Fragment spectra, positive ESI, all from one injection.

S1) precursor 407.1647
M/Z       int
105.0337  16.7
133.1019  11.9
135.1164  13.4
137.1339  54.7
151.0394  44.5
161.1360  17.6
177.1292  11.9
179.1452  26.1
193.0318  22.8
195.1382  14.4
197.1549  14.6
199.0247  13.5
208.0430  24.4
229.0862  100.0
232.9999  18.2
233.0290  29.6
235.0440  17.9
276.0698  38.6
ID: Small ions: 137.1339 C10H17+, 133.1019 C10H13+. It comes off at 3.9 min.

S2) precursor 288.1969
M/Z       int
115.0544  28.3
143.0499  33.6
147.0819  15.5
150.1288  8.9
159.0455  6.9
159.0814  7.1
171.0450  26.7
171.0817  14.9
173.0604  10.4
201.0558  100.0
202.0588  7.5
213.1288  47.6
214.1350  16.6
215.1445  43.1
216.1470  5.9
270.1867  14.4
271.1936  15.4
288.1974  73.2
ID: Tentative composition C18H26NO2+. It comes off at 4.1 min.
Peak assignments: m/z 115.0544 C9H7+; m/z 143.0499 C10H7O+; m/z 147.0819 C10H11O+; m/z 150.1288 C10H16N+; m/z 159.0455 C10H7O2+; m/z 159.0814 C11H11O+; m/z 171.0817 C12H11O+; m/z 173.0604 C11H9O2+; m/z 213.1288 C15H17O+; m/z 215.1445 C15H19O+; m/z 270.1867 C18H24NO+; m/z 271.1936 C18H25NO+•; m/z 288.1974 C18H26NO2+ (precursor)

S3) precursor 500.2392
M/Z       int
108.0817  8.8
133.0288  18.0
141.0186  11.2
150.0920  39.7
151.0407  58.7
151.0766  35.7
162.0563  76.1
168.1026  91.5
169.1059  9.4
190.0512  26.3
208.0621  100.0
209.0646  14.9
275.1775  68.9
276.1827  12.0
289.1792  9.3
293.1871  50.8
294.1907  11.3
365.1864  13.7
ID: Small ions: 108.0817 C7H10N+. It comes off at 4.5 min.

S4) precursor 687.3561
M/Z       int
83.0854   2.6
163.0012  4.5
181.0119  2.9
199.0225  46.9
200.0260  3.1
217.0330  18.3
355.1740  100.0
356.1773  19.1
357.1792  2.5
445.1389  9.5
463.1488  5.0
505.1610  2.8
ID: Tentative composition C32H56NaO14+. Likely class: Organooxygen compounds. It comes off at 4.5 min.
Peak assignments: m/z 163.0012 C6H4NaO4+; m/z 199.0225 C6H8NaO6+; m/z 217.0330 C6H10NaO7+; m/z 355.1740 C16H28NaO7+; m/z 463.1488 C19H27O13+

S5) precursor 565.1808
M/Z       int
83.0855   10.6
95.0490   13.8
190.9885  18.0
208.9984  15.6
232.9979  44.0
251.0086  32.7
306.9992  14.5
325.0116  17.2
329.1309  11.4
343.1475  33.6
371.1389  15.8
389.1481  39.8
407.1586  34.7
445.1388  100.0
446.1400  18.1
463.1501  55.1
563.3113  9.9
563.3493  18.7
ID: Mass differences fit C6H8O6 to 389.1481. Small ions: 83.0855 C6H11+. It comes off at 4.5 min.

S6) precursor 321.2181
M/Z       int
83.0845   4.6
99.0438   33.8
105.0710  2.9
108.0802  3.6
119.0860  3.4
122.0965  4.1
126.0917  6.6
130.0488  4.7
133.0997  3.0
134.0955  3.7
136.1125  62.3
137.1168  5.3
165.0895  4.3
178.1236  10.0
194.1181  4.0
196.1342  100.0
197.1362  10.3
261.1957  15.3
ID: Tentative composition C18H29N2O3+. It comes off at 4.6 min.
Peak assignments: m/z 99.0438 C5H7O2+; m/z 122.0965 C8H12N+; m/z 126.0917 C7H12NO+; m/z 136.1125 C9H14N+; m/z 178.1236 C11H16NO+; m/z 196.1342 C11H18NO2+; m/z 261.1957 C16H25N2O+

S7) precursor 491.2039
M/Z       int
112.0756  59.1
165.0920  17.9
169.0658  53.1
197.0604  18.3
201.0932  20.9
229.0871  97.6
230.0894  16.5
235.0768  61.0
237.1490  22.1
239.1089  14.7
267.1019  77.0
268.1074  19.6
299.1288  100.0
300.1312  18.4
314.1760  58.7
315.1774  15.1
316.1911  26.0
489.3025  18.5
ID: Candidate ion formulas, none certain: C24H31N2O9+, score 0.14. It comes off at 4.6 min.

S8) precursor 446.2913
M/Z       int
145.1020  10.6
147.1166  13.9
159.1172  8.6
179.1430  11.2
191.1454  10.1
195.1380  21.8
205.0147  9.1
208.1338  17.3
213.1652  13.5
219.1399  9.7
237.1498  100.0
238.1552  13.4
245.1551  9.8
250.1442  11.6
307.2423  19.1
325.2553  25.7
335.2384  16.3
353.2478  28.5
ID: Tentative composition C26H40NO5+. It comes off at 4.6 min.
Peak assignments: m/z 145.1020 C11H13+; m/z 147.1166 C11H15+; m/z 159.1172 C12H15+; m/z 179.1430 C12H19O+; m/z 195.1380 C12H19O2+; m/z 208.1338 C12H18NO2+; m/z 213.1652 C16H21+; m/z 219.1399 C14H19O2+; m/z 237.1498 C14H21O3+; m/z 245.1551 C16H21O2+; m/z 250.1442 C14H20NO3+; m/z 307.2423 C23H31+; m/z 325.2553 C23H33O+; m/z 335.2384 C24H31O+; m/z 353.2478 C24H33O2+

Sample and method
Source: Homo sapiens
Instrument: impact
Material: Urine
Clinical group: type 1 diabetes
Method: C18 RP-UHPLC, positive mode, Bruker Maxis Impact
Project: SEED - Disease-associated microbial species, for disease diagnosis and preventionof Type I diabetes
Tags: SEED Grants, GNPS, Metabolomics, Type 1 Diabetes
